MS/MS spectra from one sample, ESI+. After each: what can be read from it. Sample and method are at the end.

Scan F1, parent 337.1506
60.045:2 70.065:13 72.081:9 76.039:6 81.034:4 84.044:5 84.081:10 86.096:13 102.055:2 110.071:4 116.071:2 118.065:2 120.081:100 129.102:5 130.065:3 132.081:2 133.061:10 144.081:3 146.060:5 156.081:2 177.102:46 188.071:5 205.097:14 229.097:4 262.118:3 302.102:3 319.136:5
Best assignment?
[M+H]+ of C15H20N4O5; a weak lead is NCC(=O)NC(Cc1ccccc1)C(=O)NCC(=O)NCC(=O)O or something close to it. Confidence 0.50. RT = 68 s.
Peaks: m/z 205.097 C11H13N2O2+; m/z 188.071 C11H10NO2+; m/z 177.102 C10H13N2O+; m/z 146.060 C9H8NO+; m/z 133.061 C4H9N2O3+; m/z 129.102 C6H13N2O+; m/z 120.081 C8H10N+; m/z 86.096 C5H12N+; m/z 84.081 C5H10N+; m/z 84.044 C4H6NO+; m/z 81.034 C5H5O+; m/z 76.039 C2H6NO2+; m/z 72.081 C4H10N+; m/z 70.065 C4H8N+
Chance of each structure for C15H20N4O5 [M+H]+: NCC(=O)NC(Cc1ccccc1)C(=O)NCC(=O)NCC(=O)O (50%); other (50%)

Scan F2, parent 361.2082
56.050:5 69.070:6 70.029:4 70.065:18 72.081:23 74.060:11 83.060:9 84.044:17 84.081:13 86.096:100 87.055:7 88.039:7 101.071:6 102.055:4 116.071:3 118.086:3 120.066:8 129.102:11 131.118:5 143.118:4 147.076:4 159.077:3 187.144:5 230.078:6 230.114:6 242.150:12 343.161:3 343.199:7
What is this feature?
[M+H]+ of C15H28N4O6; a weak lead is Ile-Gln-Thr, CCC(C)C(N)C(=O)NC(CCC(N)=O)C(=O)NC(C(=O)O)C(C)O or something close to it. Confidence 0.51. RT = 44 s.
Peaks: m/z 343.199 C15H27N4O5+ (H2O lost); m/z 242.150 C11H20N3O3+; m/z 230.114 C9H16N3O4+; m/z 230.078 C8H12N3O5+; m/z 187.144 C9H19N2O2+; m/z 147.076 C5H11N2O3+; m/z 143.118 C7H15N2O+; m/z 131.118 C6H15N2O+; m/z 129.102 C6H13N2O+; m/z 120.066 C4H10NO3+; m/z 101.071 C4H9N2O+; m/z 88.039 C3H6NO2+; m/z 87.055 C3H7N2O+; m/z 86.096 C5H12N+; m/z 84.081 C5H10N+; m/z 84.044 C4H6NO+; m/z 83.060 C4H7N2+; m/z 74.060 C3H8NO+; m/z 72.081 C4H10N+; m/z 70.065 C4H8N+; m/z 69.070 C5H9+; m/z 56.050 C3H6N+
Chance of each structure for C15H28N4O6 [M+H]+: Ile-Gln-Thr, CCC(C)C(N)C(=O)NC(CCC(N)=O)C(=O)NC(C(=O)O)C(C)O (25%); Leu-Gln-Thr, CC(C)CC(N)C(=O)NC(CCC(N)=O)C(=O)NC(C(=O)O)C(C)O (7%); other (68%)

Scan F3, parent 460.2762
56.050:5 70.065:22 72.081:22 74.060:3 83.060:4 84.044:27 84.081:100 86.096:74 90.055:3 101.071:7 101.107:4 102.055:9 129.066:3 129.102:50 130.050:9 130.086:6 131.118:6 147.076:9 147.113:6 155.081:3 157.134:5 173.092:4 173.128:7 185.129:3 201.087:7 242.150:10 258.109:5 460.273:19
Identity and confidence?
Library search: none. Ranked ion formulas (unconfirmed): C20H38N5O7+ 0.32. Small ions: 173.128 C8H17N2O2+, 147.113 C6H15N2O2+, 147.076 C5H11N2O3+, 131.118 C6H15N2O+, 130.086 C6H12NO2+, 130.050 C5H8NO3+, 129.102 C6H13N2O+, 102.055 C4H8NO2+, 101.071 C4H9N2O+, 86.096 C5H12N+, 84.081 C5H10N+, 84.044 C4H6NO+, 72.081 C4H10N+, 70.065 C4H8N+, 56.050 C3H6N+. RT = 47 s

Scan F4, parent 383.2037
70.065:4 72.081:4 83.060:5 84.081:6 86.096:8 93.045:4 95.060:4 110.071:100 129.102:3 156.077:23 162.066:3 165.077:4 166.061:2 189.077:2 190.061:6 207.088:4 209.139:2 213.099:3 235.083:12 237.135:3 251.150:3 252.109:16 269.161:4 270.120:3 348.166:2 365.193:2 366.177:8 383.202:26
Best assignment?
[M+H]+ of C16H26N6O5; a weak lead is CC(C)CC(NC(=O)C(CC(N)=O)NC(=O)C(N)Cc1cnc[nH]1)C(=O)O or something close to it. Confidence 0.52. RT = 26 s.
Peaks: m/z 383.202 precursor; m/z 366.177 C16H24N5O5+ (NH3 lost); m/z 269.161 C12H21N4O3+; m/z 252.109 C10H14N5O3+; m/z 235.083 C10H11N4O3+; m/z 207.088 C9H11N4O2+; m/z 190.061 C9H8N3O2+; m/z 156.077 C6H10N3O2+; m/z 110.071 C5H8N3+; m/z 86.096 C5H12N+; m/z 84.081 C5H10N+; m/z 83.060 C4H7N2+; m/z 70.065 C4H8N+

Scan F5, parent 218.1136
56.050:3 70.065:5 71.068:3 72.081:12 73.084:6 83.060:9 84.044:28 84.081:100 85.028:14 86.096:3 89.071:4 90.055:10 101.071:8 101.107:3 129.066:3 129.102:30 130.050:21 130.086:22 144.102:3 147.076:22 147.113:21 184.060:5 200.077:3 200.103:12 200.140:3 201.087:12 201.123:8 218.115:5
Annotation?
[M+H]+ of C8H15N3O4; a weak lead is Alanyl-l-glutamine, CC(N)C(=O)NC(CCC(N)=O)C(=O)O or something close to it. Class: Carboxylic acids and derivatives. Confidence 0.60. RT = 20 s.
Peaks: m/z 218.115 precursor; m/z 201.087 C8H13N2O4+ (NH3 lost); m/z 200.103 C8H14N3O3+ (H2O lost); m/z 147.113 C6H15N2O2+ (C2HNO2 lost); m/z 147.076 C5H11N2O3+ (C3H5NO lost); m/z 130.086 C6H12NO2+ (C2H4N2O2 lost); m/z 130.050 C5H8NO3+ (C3H8N2O lost); m/z 129.102 C6H13N2O+ (C2H3NO3 lost); m/z 101.071 C4H9N2O+; m/z 90.055 C3H8NO2+; m/z 85.028 C4H5O2+; m/z 84.081 C5H10N+; m/z 84.044 C4H6NO+; m/z 83.060 C4H7N2+; m/z 72.081 C4H10N+; m/z 70.065 C4H8N+
Chance of each structure for C8H15N3O4 [M+H]+: Alanyl-l-glutamine, CC(N)C(=O)NC(CCC(N)=O)C(=O)O (43%); other (57%)

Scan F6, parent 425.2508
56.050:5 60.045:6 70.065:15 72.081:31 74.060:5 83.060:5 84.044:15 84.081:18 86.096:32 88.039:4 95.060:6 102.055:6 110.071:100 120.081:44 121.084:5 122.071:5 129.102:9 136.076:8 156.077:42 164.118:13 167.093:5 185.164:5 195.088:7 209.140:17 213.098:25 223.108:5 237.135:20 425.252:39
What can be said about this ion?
Ion formula probably C19H33N6O5+. Confidence 0.71. RT = 56 s.
Peaks: m/z 425.252 precursor; m/z 237.135 C11H17N4O2+; m/z 223.108 C11H15N2O3+; m/z 213.098 C8H13N4O3+; m/z 209.140 C10H17N4O+; m/z 195.088 C8H11N4O2+; m/z 185.164 C10H21N2O+; m/z 167.093 C7H11N4O+; m/z 164.118 C9H14N3+; m/z 156.077 C6H10N3O2+; m/z 136.076 C8H10NO+; m/z 129.102 C6H13N2O+; m/z 122.071 C6H8N3+; m/z 120.081 C8H10N+; m/z 110.071 C5H8N3+; m/z 102.055 C4H8NO2+; m/z 95.060 C5H7N2+; m/z 88.039 C3H6NO2+; m/z 86.096 C5H12N+; m/z 84.081 C5H10N+; m/z 84.044 C4H6NO+; m/z 83.060 C4H7N2+; m/z 74.060 C3H8NO+; m/z 72.081 C4H10N+; m/z 70.065 C4H8N+; m/z 60.045 C2H6NO+; m/z 56.050 C3H6N+

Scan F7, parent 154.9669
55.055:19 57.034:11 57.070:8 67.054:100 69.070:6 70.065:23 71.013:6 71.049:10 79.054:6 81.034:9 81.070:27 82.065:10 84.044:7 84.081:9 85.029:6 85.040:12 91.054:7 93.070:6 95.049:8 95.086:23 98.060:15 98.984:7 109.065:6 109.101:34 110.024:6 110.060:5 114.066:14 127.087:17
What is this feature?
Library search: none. No confident formula. RT = 5 s

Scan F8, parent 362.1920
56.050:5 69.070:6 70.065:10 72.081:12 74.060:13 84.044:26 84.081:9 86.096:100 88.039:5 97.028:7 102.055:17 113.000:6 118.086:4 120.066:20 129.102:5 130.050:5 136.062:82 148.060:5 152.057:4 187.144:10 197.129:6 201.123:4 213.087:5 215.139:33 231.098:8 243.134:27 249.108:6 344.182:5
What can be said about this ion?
[M+H]+ of C15H27N3O7; a weak lead is Ile-Glu-Thr, CCC(C)C(N)C(=O)NC(CCC(=O)O)C(=O)NC(C(=O)O)C(C)O or something close to it. Class: Polypeptides. Confidence 0.52. RT = 36 s.
Peaks: m/z 344.182 C15H26N3O6+ (H2O lost); m/z 249.108 C9H17N2O6+; m/z 243.134 C11H19N2O4+; m/z 231.098 C9H15N2O5+; m/z 215.139 C10H19N2O3+; m/z 213.087 C9H13N2O4+; m/z 197.129 C10H17N2O2+; m/z 187.144 C9H19N2O2+; m/z 148.060 C5H10NO4+; m/z 130.050 C5H8NO3+; m/z 129.102 C6H13N2O+; m/z 120.066 C4H10NO3+; m/z 118.086 C5H12NO2+; m/z 102.055 C4H8NO2+; m/z 97.028 C5H5O2+; m/z 88.039 C3H6NO2+; m/z 86.096 C5H12N+; m/z 84.081 C5H10N+; m/z 84.044 C4H6NO+; m/z 74.060 C3H8NO+; m/z 72.081 C4H10N+; m/z 70.065 C4H8N+; m/z 69.070 C5H9+; m/z 56.050 C3H6N+
Chance of each structure for C15H27N3O7 [M+H]+: Ile-Glu-Thr, CCC(C)C(N)C(=O)NC(CCC(=O)O)C(=O)NC(C(=O)O)C(C)O (42%); Leu-Glu-Thr, CC(C)CC(N)C(=O)NC(CCC(=O)O)C(=O)NC(C(=O)O)C(C)O (7%); other (51%)

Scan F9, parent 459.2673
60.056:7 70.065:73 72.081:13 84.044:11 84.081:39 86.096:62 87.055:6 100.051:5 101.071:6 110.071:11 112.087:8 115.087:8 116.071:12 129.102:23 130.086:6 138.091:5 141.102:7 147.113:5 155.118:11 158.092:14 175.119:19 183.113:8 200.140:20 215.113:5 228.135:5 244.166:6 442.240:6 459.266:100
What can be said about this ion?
Ion C18H35N8O6+, likely [M+H]+ of C18H34N8O6; structure open. Class: Polypeptides. This scan alone may not settle the call. Confidence 0.89. RT = 30 s.
Peaks: m/z 459.266 precursor; m/z 442.240 C18H32N7O6+ (NH3 lost); m/z 244.166 C11H22N3O3+; m/z 228.135 C10H18N3O3+; m/z 215.113 C8H15N4O3+; m/z 200.140 C9H18N3O2+; m/z 183.113 C9H15N2O2+; m/z 175.119 C6H15N4O2+; m/z 158.092 C6H12N3O2+; m/z 155.118 C8H15N2O+; m/z 147.113 C6H15N2O2+; m/z 141.102 C7H13N2O+; m/z 138.091 C8H12NO+; m/z 130.086 C6H12NO2+; m/z 129.102 C6H13N2O+; m/z 116.071 C5H10NO2+; m/z 115.087 C5H11N2O+; m/z 112.087 C5H10N3+; m/z 110.071 C5H8N3+; m/z 101.071 C4H9N2O+; m/z 100.051 C3H6N3O+; m/z 87.055 C3H7N2O+; m/z 86.096 C5H12N+; m/z 84.081 C5H10N+; m/z 84.044 C4H6NO+; m/z 72.081 C4H10N+; m/z 70.065 C4H8N+
Chance of each structure for C18H34N8O6 [M+H]+: CC(C)CC(NC(=O)C(N)CC(N)=O)C(=O)NCC(=O)NC(CCCNC(=N)N)C(=O)O (in silico) (10%); other (90%)

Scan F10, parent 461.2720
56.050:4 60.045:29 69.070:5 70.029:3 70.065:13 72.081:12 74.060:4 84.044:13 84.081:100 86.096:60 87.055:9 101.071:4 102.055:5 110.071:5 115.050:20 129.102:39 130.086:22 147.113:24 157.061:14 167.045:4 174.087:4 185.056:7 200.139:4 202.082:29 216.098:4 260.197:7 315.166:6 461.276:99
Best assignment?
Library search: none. Ranked ion formulas (unconfirmed): C19H37N6O7+ 0.44. Small ions: 157.061 C6H9N2O3+, 147.113 C6H15N2O2+, 130.086 C6H12NO2+, 129.102 C6H13N2O+, 115.050 C4H7N2O2+, 110.071 C5H8N3+, 87.055 C3H7N2O+, 86.096 C5H12N+, 84.081 C5H10N+, 84.044 C4H6NO+, 72.081 C4H10N+, 70.065 C4H8N+, 60.045 C2H6NO+. RT = 25 s

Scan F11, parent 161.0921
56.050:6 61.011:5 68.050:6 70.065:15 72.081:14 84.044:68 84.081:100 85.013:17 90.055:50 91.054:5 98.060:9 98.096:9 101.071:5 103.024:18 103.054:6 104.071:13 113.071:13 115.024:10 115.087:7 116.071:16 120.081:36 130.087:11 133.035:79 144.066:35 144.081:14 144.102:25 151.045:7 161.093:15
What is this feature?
Ion C6H13N2O3+, likely [M+H]+ of C6H12N2O3; structure open. Confidence 0.85. RT = 37 s.
Peaks: m/z 161.093 precursor; m/z 144.066 C6H10NO3+ (NH3 lost); m/z 116.071 C5H10NO2+ (CH3NO lost); m/z 115.087 C5H11N2O+ (CH2O2 lost); m/z 113.071 C5H9N2O+ (CH4O2 lost); m/z 104.071 C4H10NO2+ (C2H3NO lost); m/z 101.071 C4H9N2O+ (C2H4O2 lost); m/z 98.060 C5H8NO+ (CH5NO2 lost); m/z 90.055 C3H8NO2+ (C3H5NO lost); m/z 84.081 C5H10N+ (CH3NO3 lost); m/z 84.044 C4H6NO+ (C2H7NO2 lost); m/z 72.081 C4H10N+ (C2H3NO3 lost); m/z 70.065 C4H8N+ (C2H5NO3 lost); m/z 68.050 C4H6N+ (C2H7NO3 lost); m/z 56.050 C3H6N+

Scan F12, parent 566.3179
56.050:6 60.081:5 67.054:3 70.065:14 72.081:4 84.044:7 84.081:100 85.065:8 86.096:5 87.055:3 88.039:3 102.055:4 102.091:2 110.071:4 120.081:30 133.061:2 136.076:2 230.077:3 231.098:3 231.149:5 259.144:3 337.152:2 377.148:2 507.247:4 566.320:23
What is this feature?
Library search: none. No confident formula. Small ions: 120.081 C8H10N+, 85.065 C5H9O+, 84.081 C5H10N+, 84.044 C4H6NO+, 70.065 C4H8N+, 56.050 C3H6N+. RT = 71 s

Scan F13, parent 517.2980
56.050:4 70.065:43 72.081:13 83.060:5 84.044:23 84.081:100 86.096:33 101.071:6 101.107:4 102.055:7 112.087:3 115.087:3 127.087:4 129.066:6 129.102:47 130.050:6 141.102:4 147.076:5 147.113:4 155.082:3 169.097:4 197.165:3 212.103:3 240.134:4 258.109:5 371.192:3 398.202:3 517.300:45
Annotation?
Ion formula probably C22H41N6O8+. Confidence 0.75. RT = 38 s.
Peaks: m/z 517.300 precursor; m/z 258.109 C10H16N3O5+; m/z 240.134 C11H18N3O3+; m/z 147.076 C5H11N2O3+; m/z 130.050 C5H8NO3+; m/z 129.102 C6H13N2O+; m/z 129.066 C5H9N2O2+; m/z 102.055 C4H8NO2+; m/z 101.107 C5H13N2+; m/z 101.071 C4H9N2O+; m/z 86.096 C5H12N+; m/z 84.081 C5H10N+; m/z 84.044 C4H6NO+; m/z 83.060 C4H7N2+; m/z 72.081 C4H10N+; m/z 70.065 C4H8N+

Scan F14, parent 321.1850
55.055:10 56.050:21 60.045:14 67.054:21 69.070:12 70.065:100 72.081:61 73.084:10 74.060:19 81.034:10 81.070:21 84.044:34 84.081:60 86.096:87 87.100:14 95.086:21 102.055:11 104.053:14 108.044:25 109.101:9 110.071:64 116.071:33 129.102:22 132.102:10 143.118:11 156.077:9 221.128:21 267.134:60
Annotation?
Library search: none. No confident formula. Small ions: 143.118 C7H15N2O+, 132.102 C6H14NO2+, 129.102 C6H13N2O+, 116.071 C5H10NO2+, 110.071 C5H8N3+, 109.101 C8H13+, 108.044 C6H6NO+, 102.055 C4H8NO2+, 95.086 C7H11+, 86.096 C5H12N+, 84.081 C5H10N+, 84.044 C4H6NO+, 81.070 C6H9+, 81.034 C5H5O+, 74.060 C3H8NO+, 72.081 C4H10N+, 70.065 C4H8N+, 69.070 C5H9+, 67.054 C5H7+, 60.045 C2H6NO+, 56.050 C3H6N+, 55.055 C4H7+. RT = 68 s

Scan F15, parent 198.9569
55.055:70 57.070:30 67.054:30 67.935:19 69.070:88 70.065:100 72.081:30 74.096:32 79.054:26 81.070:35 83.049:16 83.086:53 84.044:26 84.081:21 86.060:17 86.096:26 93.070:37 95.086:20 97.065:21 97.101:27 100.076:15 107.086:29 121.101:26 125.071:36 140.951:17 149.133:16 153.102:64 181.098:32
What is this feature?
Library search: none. No confident formula. RT = 6 s

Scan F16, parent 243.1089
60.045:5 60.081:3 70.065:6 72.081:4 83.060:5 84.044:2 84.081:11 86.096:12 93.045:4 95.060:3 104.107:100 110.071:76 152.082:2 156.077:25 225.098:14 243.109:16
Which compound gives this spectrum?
The ion is C9H15N4O4+. Confidence 1.00. RT = 21 s.
Peaks: m/z 243.109 precursor; m/z 225.098 C9H13N4O3+ (H2O lost); m/z 156.077 C6H10N3O2+ (C3H5NO2 lost); m/z 110.071 C5H8N3+; m/z 86.096 C5H12N+; m/z 84.081 C5H10N+; m/z 83.060 C4H7N2+; m/z 70.065 C4H8N+; m/z 60.045 C2H6NO+

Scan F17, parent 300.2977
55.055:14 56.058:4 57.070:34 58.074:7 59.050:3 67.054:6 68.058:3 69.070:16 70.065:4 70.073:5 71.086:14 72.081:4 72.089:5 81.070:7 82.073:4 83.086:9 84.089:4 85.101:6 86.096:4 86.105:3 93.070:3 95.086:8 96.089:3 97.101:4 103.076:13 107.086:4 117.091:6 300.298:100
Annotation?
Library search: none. No confident formula. Small ions: 97.101 C7H13+, 95.086 C7H11+, 93.070 C7H9+, 86.096 C5H12N+, 85.101 C6H13+, 83.086 C6H11+, 81.070 C6H9+, 72.081 C4H10N+, 71.086 C5H11+, 70.065 C4H8N+, 69.070 C5H9+, 67.054 C5H7+, 59.050 C3H7O+, 57.070 C4H9+, 55.055 C4H7+. RT = 9 s

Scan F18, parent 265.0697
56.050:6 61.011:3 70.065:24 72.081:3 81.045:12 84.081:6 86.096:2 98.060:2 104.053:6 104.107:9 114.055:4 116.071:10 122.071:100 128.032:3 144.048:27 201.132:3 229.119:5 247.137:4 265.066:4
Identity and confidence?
Ion C9H14KN4O3+, likely [M+K]+ of C9H14N4O3; structure open. This ion alone may not settle the call. Confidence 0.82. RT = 21 s.
Peaks: m/z 122.071 C6H8N3+; m/z 116.071 C5H10NO2+; m/z 84.081 C5H10N+; m/z 81.045 C4H5N2+; m/z 70.065 C4H8N+; m/z 56.050 C3H6N+

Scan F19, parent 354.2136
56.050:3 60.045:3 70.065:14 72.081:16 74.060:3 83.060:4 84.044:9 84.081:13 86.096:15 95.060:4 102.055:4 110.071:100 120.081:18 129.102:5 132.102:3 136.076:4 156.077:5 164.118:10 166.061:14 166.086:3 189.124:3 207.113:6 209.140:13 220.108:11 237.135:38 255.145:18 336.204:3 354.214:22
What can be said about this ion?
Ion C16H28N5O4+, likely [M+H]+ of C16H27N5O4; structure open. Confidence 0.97. RT = 59 s.
Peaks: m/z 354.214 precursor; m/z 255.145 C11H19N4O3+ (C5H9NO lost); m/z 237.135 C11H17N4O2+; m/z 220.108 C11H14N3O2+; m/z 209.140 C10H17N4O+; m/z 207.113 C11H15N2O2+; m/z 166.061 C7H8N3O2+; m/z 164.118 C9H14N3+; m/z 156.077 C6H10N3O2+; m/z 136.076 C8H10NO+; m/z 129.102 C6H13N2O+; m/z 120.081 C8H10N+; m/z 110.071 C5H8N3+; m/z 86.096 C5H12N+; m/z 84.081 C5H10N+; m/z 84.044 C4H6NO+; m/z 83.060 C4H7N2+; m/z 72.081 C4H10N+; m/z 70.065 C4H8N+
Chance of each structure for C16H27N5O4 [M+H]+: CC(C)C(NC(=O)C(NC(=O)C(N)Cc1cnc[nH]1)C(C)C)C(=O)O (30%); other (70%)

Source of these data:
Source: Mus musculus
MS platform: Q Exactive
Method: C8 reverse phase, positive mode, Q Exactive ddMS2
Distance from anus: 50 cm
Treatment: uninfected control
Health: healthy
Material: small intestine tissue
Time: 89 days post infection
Setting: duodenum
Dataset: Mice GIMap Small-Intestine Positive
